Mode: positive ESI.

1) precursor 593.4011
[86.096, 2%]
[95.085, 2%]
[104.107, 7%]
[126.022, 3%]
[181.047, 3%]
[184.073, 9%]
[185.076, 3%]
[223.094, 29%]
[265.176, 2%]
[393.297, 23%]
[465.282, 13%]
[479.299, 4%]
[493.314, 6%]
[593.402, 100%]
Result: Low-mass fragments fit 104.107 C5H14NO+, 95.085 C7H11+, 86.096 C5H12N+. Possible markers: 104.107 (choline). Elutes at 5.5 min.

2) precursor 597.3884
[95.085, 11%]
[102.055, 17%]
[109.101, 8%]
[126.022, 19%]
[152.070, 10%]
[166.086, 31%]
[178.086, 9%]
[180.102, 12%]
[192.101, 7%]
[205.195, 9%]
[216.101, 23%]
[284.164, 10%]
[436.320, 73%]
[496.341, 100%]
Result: C35H53N2O6+; most likely C35H52N2O6 as [M+H]+. No structure assigned. Confidence 0.75. Elutes at 5.5 min.
Annotated peaks: m/z 95.085 C7H11+ | m/z 102.055 C4H8NO2+ | m/z 109.101 C8H13+ | m/z 152.070 C8H10NO2+ | m/z 166.086 C9H12NO2+ | m/z 178.086 C10H12NO2+ | m/z 180.102 C10H14NO2+ | m/z 192.101 C11H14NO2+ | m/z 205.195 C15H25+ | m/z 216.101 C13H14NO2+ | m/z 284.164 C18H22NO2+ | m/z 436.320 C29H42NO2+ | m/z 496.341 C31H46NO4+

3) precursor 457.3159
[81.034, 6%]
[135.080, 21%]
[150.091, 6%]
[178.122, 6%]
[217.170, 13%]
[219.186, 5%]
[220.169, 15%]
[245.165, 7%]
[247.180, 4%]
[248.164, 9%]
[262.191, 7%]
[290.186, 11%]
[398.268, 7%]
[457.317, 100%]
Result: Ranked ion formulas (unconfirmed): C26H41N4O3+, score 0.62. The first would be C26H40N4O3 as [M+H]+. If C26H41N4O3+: peaks explained: 398.268 C25H36NO3+, 290.186 C16H24N3O2+, 262.191 C15H24N3O+, 248.164 C15H22NO2+, 247.180 C15H23N2O+, 245.165 C15H21N2O+, 220.169 C14H22NO+, 219.186 C14H23N2+, 217.170 C14H21N2+, 178.122 C11H16NO+, 150.091 C9H12NO+, 135.080 C9H11O+, 81.034 C5H5O+. Elutes at 5.6 min.

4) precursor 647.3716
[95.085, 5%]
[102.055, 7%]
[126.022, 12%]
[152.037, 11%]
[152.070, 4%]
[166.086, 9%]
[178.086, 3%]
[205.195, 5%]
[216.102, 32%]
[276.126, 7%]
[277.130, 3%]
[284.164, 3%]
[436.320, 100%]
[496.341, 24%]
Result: Low-mass fragments fit 102.055 C4H8NO2+. Ranked ion formulas (unconfirmed): C35H55N2O7S+, score 0.29. Elutes at 5.6 min.

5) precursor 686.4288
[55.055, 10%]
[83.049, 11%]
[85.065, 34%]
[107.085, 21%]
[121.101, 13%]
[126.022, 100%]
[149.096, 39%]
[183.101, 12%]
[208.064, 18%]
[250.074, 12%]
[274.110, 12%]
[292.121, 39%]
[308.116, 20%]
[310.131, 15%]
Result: Low-mass fragments fit 149.096 C10H13O+, 107.085 C8H11+, 85.065 C5H9O+, 83.049 C5H7O+, 55.055 C4H7+. Elutes at 5.6 min.

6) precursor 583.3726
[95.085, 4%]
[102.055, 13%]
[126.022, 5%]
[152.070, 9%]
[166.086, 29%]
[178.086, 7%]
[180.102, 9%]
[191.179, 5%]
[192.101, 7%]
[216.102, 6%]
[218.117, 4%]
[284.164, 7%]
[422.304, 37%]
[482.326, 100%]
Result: Low-mass fragments fit 152.070 C8H10NO2+, 102.055 C4H8NO2+. Ranked ion formulas (unconfirmed): C34H51N2O6+, score 0.16. Elutes at 5.6 min.

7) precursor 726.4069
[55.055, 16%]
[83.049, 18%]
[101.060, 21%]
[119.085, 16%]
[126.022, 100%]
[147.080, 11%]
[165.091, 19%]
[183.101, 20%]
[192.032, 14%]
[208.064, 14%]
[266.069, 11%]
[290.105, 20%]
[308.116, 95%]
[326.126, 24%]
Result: Low-mass fragments fit 119.085 C9H11+, 101.060 C5H9O2+, 83.049 C5H7O+, 55.055 C4H7+. Ranked ion formulas (unconfirmed): C34H64NO13S+, score 0.12. Elutes at 5.6 min.

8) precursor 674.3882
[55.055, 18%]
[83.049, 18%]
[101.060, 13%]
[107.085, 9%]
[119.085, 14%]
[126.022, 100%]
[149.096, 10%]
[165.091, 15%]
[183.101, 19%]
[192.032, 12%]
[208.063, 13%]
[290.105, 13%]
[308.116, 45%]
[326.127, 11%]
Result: Low-mass fragments fit 149.096 C10H13O+, 119.085 C9H11+, 107.085 C8H11+, 101.060 C5H9O2+, 83.049 C5H7O+, 55.055 C4H7+. Elutes at 5.6 min.

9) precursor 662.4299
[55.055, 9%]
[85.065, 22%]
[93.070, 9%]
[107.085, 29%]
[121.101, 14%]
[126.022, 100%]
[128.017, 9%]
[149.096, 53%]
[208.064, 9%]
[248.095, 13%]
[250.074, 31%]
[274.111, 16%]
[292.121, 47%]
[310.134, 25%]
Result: Ion formula probably C34H64NO9S+. Confidence 0.74. Elutes at 5.6 min.
Annotated peaks: m/z 55.055 C4H7+ | m/z 85.065 C5H9O+ | m/z 93.070 C7H9+ | m/z 107.085 C8H11+ | m/z 126.022 C2H8NO3S+ | m/z 149.096 C10H13O+ | m/z 208.064 C7H14NO4S+ | m/z 248.095 C10H18NO4S+ | m/z 250.074 C9H16NO5S+ | m/z 274.111 C12H20NO4S+ | m/z 292.121 C12H22NO5S+

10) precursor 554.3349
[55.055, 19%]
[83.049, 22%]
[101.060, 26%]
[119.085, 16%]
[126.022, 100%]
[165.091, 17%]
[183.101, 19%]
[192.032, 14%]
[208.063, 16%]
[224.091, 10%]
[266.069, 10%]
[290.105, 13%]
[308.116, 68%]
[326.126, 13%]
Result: Low-mass fragments fit 119.085 C9H11+, 101.060 C5H9O2+, 83.049 C5H7O+, 55.055 C4H7+. Ranked ion formulas (unconfirmed): C26H52NO9S+, score 0.21. Elutes at 5.6 min.

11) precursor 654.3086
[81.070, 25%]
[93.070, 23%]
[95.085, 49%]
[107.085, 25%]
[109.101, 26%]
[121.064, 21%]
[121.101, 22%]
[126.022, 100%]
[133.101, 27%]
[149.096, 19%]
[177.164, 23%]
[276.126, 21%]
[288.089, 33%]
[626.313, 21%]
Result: Precursor loses CO to 626.313. Low-mass fragments fit 149.096 C10H13O+, 109.101 C8H13+, 107.085 C8H11+, 95.085 C7H11+, 93.070 C7H9+, 81.070 C6H9+. Elutes at 5.6 min.

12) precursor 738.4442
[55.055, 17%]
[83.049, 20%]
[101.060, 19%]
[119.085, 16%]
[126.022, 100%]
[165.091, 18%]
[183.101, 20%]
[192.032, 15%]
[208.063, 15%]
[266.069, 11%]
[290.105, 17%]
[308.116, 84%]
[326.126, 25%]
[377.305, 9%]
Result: Ranked ion formulas (unconfirmed): C36H68NO12S+, score 0.53. If C36H68NO12S+: peaks explained: 377.305 C24H41O3+, 326.126 C12H24NO7S+, 308.116 C12H22NO6S+, 290.105 C12H20NO5S+, 266.069 C9H16NO6S+, 208.063 C7H14NO4S+, 192.032 C6H10NO4S+, 183.101 C10H15O3+, 165.091 C10H13O2+, 119.085 C9H11+, 101.060 C5H9O2+, 83.049 C5H7O+, 55.055 C4H7+. Elutes at 5.7 min.

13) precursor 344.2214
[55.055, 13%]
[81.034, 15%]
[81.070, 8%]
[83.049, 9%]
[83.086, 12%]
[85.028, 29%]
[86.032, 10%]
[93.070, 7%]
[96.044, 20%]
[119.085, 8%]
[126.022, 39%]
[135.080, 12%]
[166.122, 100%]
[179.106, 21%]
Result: Low-mass fragments fit 166.122 C10H16NO+, 135.080 C9H11O+, 119.085 C9H11+, 96.044 C5H6NO+, 93.070 C7H9+, 85.028 C4H5O2+, 83.086 C6H11+, 83.049 C5H7O+, 81.070 C6H9+, 81.034 C5H5O+, 55.055 C4H7+. Elutes at 5.7 min.

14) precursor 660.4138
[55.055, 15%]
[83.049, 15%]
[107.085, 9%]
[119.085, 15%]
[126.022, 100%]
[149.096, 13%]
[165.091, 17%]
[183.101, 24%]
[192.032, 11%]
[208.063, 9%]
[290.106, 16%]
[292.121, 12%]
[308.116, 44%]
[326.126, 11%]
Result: Low-mass fragments fit 149.096 C10H13O+, 119.085 C9H11+, 107.085 C8H11+, 83.049 C5H7O+, 55.055 C4H7+. Elutes at 5.7 min.

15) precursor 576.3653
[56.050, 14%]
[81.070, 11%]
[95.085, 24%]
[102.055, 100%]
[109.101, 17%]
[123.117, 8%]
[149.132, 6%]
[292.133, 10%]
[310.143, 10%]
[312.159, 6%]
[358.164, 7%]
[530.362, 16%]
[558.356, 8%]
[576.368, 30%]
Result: Low-mass fragments fit 149.132 C11H17+, 109.101 C8H13+, 102.055 C4H8NO2+, 95.085 C7H11+, 81.070 C6H9+, 56.050 C3H6N+. Ranked ion formulas (unconfirmed): C34H51NNaO5+, score 0.21. Elutes at 5.7 min.

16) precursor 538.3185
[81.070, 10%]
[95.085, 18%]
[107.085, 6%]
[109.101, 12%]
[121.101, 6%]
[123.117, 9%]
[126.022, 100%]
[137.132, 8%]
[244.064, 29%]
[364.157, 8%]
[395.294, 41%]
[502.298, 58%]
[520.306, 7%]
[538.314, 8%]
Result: C29H48NO6S+; most likely C29H47NO6S as [M+H]+. No structure assigned. Confidence 0.77. Elutes at 5.7 min.
Annotated peaks: m/z 81.070 C6H9+ | m/z 95.085 C7H11+ | m/z 107.085 C8H11+ | m/z 109.101 C8H13+ | m/z 126.022 C2H8NO3S+ | m/z 137.132 C10H17+ | m/z 244.064 C10H14NO4S+ | m/z 364.157 C19H26NO4S+ | m/z 395.294 C27H39O2+ | m/z 502.298 C29H44NO4S+ (2 H2O lost) | m/z 538.314 C29H48NO6S+ (precursor)

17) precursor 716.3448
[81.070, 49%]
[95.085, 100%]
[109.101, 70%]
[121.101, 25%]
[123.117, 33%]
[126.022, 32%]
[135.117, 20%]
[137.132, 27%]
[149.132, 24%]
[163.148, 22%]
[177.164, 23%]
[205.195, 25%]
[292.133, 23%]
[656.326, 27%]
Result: Precursor loses C2H4O2 to 656.326. Low-mass fragments fit 163.148 C12H19+, 149.132 C11H17+, 137.132 C10H17+, 109.101 C8H13+, 95.085 C7H11+, 81.070 C6H9+. Ranked ion formulas (unconfirmed): C38H54NO10S+, score 0.44. Elutes at 5.7 min.

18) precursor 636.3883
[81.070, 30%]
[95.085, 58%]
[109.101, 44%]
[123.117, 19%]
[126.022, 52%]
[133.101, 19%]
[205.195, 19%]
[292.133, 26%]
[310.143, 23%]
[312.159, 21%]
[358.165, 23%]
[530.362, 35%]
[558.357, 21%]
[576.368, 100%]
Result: Precursor loses C2H4O2 to 576.368. Low-mass fragments fit 109.101 C8H13+, 95.085 C7H11+, 81.070 C6H9+. Elutes at 5.7 min.

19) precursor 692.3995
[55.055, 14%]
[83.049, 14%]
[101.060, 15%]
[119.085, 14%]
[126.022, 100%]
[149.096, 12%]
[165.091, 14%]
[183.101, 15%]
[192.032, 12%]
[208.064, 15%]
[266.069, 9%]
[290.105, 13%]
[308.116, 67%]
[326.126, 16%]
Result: Low-mass fragments fit 149.096 C10H13O+, 119.085 C9H11+, 101.060 C5H9O2+, 83.049 C5H7O+, 55.055 C4H7+. Elutes at 5.7 min.

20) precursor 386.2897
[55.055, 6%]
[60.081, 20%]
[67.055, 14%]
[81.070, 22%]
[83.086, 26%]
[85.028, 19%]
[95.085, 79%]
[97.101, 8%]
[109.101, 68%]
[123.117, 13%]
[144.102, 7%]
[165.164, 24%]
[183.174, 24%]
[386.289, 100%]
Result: C21H40NO5+; most likely C21H39NO5 as [M+H]+. No structure assigned. Confidence 0.82. Elutes at 5.8 min.
Annotated peaks: m/z 55.055 C4H7+ | m/z 60.081 C3H10N+ | m/z 67.055 C5H7+ | m/z 81.070 C6H9+ | m/z 83.086 C6H11+ | m/z 85.028 C4H5O2+ | m/z 95.085 C7H11+ | m/z 97.101 C7H13+ | m/z 109.101 C8H13+ | m/z 144.102 C7H14NO2+ | m/z 165.164 C12H21+ | m/z 183.174 C12H23O+ | m/z 386.289 C21H40NO5+ (precursor)

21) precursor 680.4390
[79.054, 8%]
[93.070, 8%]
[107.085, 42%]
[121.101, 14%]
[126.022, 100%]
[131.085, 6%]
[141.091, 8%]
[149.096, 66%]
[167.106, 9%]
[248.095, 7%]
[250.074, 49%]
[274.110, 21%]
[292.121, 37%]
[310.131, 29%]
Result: Ion formula probably C34H66NO10S+. Another ion of the same compound would help confirm this. Confidence 0.62. Elutes at 5.8 min.
Annotated peaks: m/z 79.054 C6H7+ | m/z 93.070 C7H9+ | m/z 107.085 C8H11+ | m/z 126.022 C2H8NO3S+ | m/z 131.085 C10H11+ | m/z 141.091 C8H13O2+ | m/z 149.096 C10H13O+ | m/z 167.106 C10H15O2+ | m/z 248.095 C10H18NO4S+ | m/z 250.074 C9H16NO5S+ | m/z 274.110 C12H20NO4S+ | m/z 292.121 C12H22NO5S+ | m/z 310.131 C12H24NO6S+

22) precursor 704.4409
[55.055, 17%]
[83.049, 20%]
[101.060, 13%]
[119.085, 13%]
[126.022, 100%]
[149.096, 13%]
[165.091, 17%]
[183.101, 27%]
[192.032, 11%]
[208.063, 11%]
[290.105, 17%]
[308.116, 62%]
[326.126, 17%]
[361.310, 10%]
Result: Ion formula probably C36H66NO10S+. Another ion of the same compound would help confirm this. Confidence 0.77. Elutes at 5.8 min.
Annotated peaks: m/z 55.055 C4H7+ | m/z 83.049 C5H7O+ | m/z 101.060 C5H9O2+ | m/z 119.085 C9H11+ | m/z 126.022 C2H8NO3S+ | m/z 149.096 C10H13O+ | m/z 165.091 C10H13O2+ | m/z 183.101 C10H15O3+ | m/z 192.032 C6H10NO4S+ | m/z 208.063 C7H14NO4S+ | m/z 290.105 C12H20NO5S+ | m/z 308.116 C12H22NO6S+ | m/z 326.126 C12H24NO7S+ | m/z 361.310 C24H41O2+

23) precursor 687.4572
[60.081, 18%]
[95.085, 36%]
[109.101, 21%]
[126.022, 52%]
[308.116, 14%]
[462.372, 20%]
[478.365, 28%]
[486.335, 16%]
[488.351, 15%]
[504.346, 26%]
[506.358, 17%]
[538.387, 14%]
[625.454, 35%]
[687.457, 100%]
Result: Low-mass fragments fit 109.101 C8H13+, 95.085 C7H11+, 60.081 C3H10N+. Elutes at 5.8 min.

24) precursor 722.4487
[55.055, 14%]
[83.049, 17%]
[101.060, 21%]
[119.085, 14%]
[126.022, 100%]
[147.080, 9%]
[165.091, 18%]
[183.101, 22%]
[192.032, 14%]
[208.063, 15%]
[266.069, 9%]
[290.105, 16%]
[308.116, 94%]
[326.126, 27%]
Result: [M+H]+ of C36H67NO11S; a weak lead is Carteriosulfonic acid A, CCCCCC=CC(O)CCCCCC=CC(O)CCCCCCCC(=O)OC(C)CC(O)C(O)CC(O)CCC(=O)NCCS(=O)(=O)O or something close to it. Confidence 0.52. Elutes at 5.8 min.
Candidates for C36H67NO11S [M+H]+, with the chance of each: Carteriosulfonic acid A, CCCCCC=CC(O)CCCCCC=CC(O)CCCCCCCC(=O)OC(C)CC(O)C(O)CC(O)CCC(=O)NCCS(=O)(=O)O (0.22) | other (0.78)
Annotated peaks: m/z 55.055 C4H7+ | m/z 83.049 C5H7O+ | m/z 101.060 C5H9O2+ | m/z 119.085 C9H11+ | m/z 126.022 C2H8NO3S+ | m/z 147.080 C10H11O+ | m/z 165.091 C10H13O2+ | m/z 183.101 C10H15O3+ | m/z 192.032 C6H10NO4S+ | m/z 208.063 C7H14NO4S+ | m/z 266.069 C9H16NO6S+ | m/z 290.105 C12H20NO5S+ | m/z 308.116 C12H22NO6S+ | m/z 326.126 C12H24NO7S+

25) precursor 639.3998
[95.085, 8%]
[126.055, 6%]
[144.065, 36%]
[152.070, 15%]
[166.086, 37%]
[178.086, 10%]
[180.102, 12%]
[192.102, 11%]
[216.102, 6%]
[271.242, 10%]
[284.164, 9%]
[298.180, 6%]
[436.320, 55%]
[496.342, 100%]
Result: Precursor loses C8H13NO5 to 436.320. Low-mass fragments fit 152.070 C8H10NO2+, 144.065 C6H10NO3+, 126.055 C6H8NO2+, 95.085 C7H11+. Ranked ion formulas (unconfirmed): C37H55N2O7+, score 0.30. Elutes at 5.8 min.

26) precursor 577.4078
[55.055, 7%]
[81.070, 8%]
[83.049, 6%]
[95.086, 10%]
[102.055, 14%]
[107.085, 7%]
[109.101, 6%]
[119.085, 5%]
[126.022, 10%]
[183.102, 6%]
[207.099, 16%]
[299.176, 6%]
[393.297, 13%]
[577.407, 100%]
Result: Low-mass fragments fit 119.085 C9H11+, 109.101 C8H13+, 107.085 C8H11+, 102.055 C4H8NO2+, 95.086 C7H11+, 83.049 C5H7O+, 81.070 C6H9+, 55.055 C4H7+. Elutes at 5.9 min.

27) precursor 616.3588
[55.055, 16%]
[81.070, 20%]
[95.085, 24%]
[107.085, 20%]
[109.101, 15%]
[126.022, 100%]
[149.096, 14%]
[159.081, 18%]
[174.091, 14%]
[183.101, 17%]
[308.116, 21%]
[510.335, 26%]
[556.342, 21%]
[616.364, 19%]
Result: Low-mass fragments fit 149.096 C10H13O+, 109.101 C8H13+, 107.085 C8H11+, 95.085 C7H11+, 81.070 C6H9+, 55.055 C4H7+. Elutes at 5.9 min.

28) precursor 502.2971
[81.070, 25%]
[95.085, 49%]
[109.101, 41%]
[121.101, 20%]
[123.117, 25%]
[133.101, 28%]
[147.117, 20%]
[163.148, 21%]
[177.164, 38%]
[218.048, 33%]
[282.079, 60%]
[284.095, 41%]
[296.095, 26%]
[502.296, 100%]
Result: Ranked ion formulas (unconfirmed): C29H44NO4S+, score 0.67. The first would be C29H43NO4S as [M+H]+. If C29H44NO4S+: fragments: 296.095 C14H18NO4S+, 284.095 C13H18NO4S+, 282.079 C13H16NO4S+, 218.048 C8H12NO4S+, 177.164 C13H21+, 163.148 C12H19+, 147.117 C11H15+, 109.101 C8H13+, 95.085 C7H11+, 81.070 C6H9+. Elutes at 5.9 min.

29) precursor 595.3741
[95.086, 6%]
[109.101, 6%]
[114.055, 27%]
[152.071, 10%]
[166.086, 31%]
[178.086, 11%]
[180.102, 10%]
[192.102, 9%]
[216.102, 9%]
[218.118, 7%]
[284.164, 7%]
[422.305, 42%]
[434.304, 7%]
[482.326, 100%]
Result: C35H51N2O6+; most likely C35H50N2O6 as [M+H]+. No structure assigned. Confidence 0.86. Elutes at 6.0 min.
Annotated peaks: m/z 95.086 C7H11+ | m/z 109.101 C8H13+ | m/z 114.055 C5H8NO2+ | m/z 152.071 C8H10NO2+ | m/z 166.086 C9H12NO2+ | m/z 178.086 C10H12NO2+ | m/z 180.102 C10H14NO2+ | m/z 192.102 C11H14NO2+ | m/z 216.102 C13H14NO2+ | m/z 218.118 C13H16NO2+ | m/z 284.164 C18H22NO2+ | m/z 422.305 C28H40NO2+ | m/z 434.304 C29H40NO2+ | m/z 482.326 C30H44NO4+

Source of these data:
Source given for the study: environmental samples
MS platform: Q Exactive
Study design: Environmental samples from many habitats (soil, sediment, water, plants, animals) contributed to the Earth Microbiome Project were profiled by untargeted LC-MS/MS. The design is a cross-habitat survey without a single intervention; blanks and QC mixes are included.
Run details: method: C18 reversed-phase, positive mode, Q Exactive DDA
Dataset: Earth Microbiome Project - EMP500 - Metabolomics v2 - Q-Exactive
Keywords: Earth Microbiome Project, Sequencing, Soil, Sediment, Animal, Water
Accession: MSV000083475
